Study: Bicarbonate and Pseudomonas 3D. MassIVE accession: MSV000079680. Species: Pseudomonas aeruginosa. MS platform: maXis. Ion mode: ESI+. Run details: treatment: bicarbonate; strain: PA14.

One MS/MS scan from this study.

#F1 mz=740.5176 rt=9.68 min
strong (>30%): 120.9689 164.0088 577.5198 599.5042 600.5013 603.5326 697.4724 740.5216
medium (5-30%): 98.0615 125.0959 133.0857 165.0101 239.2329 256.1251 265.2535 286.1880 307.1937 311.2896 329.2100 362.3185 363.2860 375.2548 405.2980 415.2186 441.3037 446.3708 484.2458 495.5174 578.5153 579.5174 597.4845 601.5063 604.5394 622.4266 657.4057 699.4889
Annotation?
A weak lead: PE 36:4, C41H74NO8P, [M+H]+. A better scan would help confirm this. Confidence 0.67.
Peaks:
  740.5216: precursor
  603.5326: C39H71O4+
  599.5042: C39H67O4+
  578.5153: C36H68NO4+
  577.5198: C37H69O4+
  484.2458: C24H39NO7P+
  405.2980: C25H41O4+
  363.2860: C23H39O3+
  307.1937: C21H25NO+•
  265.2535: C18H33O+
  125.0959: C8H13O+
  120.9689: C2H2O4P+
